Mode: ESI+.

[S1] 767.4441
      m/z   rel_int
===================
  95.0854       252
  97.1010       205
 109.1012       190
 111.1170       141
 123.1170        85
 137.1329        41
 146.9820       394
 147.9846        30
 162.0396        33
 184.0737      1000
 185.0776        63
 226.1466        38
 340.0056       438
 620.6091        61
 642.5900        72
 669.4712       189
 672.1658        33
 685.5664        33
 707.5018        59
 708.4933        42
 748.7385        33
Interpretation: By mass alone: 123.1170 C9H15+, 111.1170 C8H15+, 109.1012 C8H13+, 97.1010 C7H13+, 95.0854 C7H11+. No formula scored well. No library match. RT = 3913 s

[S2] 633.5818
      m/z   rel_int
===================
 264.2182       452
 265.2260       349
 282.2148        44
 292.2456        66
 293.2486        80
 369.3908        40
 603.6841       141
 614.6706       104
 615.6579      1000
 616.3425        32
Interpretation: Ion formula probably C41H77O4+. A better scan would help confirm this. Much of the strong signal is not assigned to this ion. RT = 3930 s

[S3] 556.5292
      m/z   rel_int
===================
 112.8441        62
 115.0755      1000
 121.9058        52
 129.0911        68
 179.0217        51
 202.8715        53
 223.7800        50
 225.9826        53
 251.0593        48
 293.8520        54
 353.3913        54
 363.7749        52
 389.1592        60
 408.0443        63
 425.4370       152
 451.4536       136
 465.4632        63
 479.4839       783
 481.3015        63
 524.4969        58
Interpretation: Ion formula probably C34H70NO4+. Estimated probability 0.79. RT = 3936 s.
Annotated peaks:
115.0755: C6H11O2+
129.0911: C7H13O2+
425.4370: C28H57O2+
479.4839: C32H63O2+

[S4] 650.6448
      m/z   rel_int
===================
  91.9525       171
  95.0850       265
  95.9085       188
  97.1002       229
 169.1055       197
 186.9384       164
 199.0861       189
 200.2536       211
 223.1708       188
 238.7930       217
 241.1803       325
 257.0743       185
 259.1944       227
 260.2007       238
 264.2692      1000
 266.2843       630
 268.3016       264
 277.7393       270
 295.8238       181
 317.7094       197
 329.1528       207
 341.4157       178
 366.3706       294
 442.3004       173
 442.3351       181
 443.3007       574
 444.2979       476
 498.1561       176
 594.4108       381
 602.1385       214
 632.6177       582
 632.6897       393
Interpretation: Likely the lipid Cer 42:1;O2 (C42H83NO3, [M+H]+). RT = 3937 s

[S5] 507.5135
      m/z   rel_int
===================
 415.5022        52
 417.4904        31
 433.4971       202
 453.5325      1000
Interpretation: Likely inorganic or metal-containing ion. Estimated probability 0.80. RT = 3945 s

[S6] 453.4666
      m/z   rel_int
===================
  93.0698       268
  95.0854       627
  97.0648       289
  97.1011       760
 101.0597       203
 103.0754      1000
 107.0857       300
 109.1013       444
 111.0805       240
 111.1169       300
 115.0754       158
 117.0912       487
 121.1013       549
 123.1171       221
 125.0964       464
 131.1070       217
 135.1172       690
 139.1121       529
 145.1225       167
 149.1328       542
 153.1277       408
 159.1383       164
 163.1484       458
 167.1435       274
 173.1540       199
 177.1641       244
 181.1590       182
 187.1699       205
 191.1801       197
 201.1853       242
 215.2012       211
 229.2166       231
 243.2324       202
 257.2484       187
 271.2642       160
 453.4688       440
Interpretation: Ion formula probably C30H61O2+. Likely class: Fatty Acyls. Estimated probability 0.81. RT = 3946 s.
Annotated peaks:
93.0698: C7H9+
95.0854: C7H11+
97.0648: C6H9O+
97.1011: C7H13+
101.0597: C5H9O2+
103.0754: C5H11O2+
107.0857: C8H11+
109.1013: C8H13+
111.0805: C7H11O+
111.1169: C8H15+
115.0754: C6H11O2+
117.0912: C6H13O2+
121.1013: C9H13+
123.1171: C9H15+
125.0964: C8H13O+
131.1070: C7H15O2+
135.1172: C10H15+
139.1121: C9H15O+
145.1225: C8H17O2+
149.1328: C11H17+
153.1277: C10H17O+
159.1383: C9H19O2+
163.1484: C12H19+
167.1435: C11H19O+
173.1540: C10H21O2+
177.1641: C13H21+
181.1590: C12H21O+
187.1699: C11H23O2+
191.1801: C14H23+
201.1853: C12H25O2+
215.2012: C13H27O2+
229.2166: C14H29O2+
243.2324: C15H31O2+
257.2484: C16H33O2+
271.2642: C17H35O2+
453.4688: C30H61O2+ (precursor)

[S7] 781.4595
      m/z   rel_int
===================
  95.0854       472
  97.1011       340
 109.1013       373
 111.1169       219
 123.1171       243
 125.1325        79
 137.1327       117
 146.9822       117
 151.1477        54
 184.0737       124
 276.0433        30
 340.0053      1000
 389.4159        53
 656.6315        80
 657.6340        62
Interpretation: By mass alone: 151.1477 C11H19+, 137.1327 C10H17+, 125.1325 C9H17+, 123.1171 C9H15+, 111.1169 C8H15+, 109.1013 C8H13+, 97.1011 C7H13+, 95.0854 C7H11+. No formula scored well. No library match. RT = 3949 s

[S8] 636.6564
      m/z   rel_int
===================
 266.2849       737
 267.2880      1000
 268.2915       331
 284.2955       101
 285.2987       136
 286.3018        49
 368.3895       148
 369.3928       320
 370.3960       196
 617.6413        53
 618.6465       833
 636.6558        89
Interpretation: Ion formula probably C42H84NO2+. What was isolated is the M+2 isotope of that ion. RT = 3954 s

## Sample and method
Source: Homo sapiens
MS platform: LTQ Orbitrap Velos
Run details: treatment: icMERS-CoV infection; time: 3 hours; material: Calu-3 2B4 cells; method: lipidomics, positive mode
Study: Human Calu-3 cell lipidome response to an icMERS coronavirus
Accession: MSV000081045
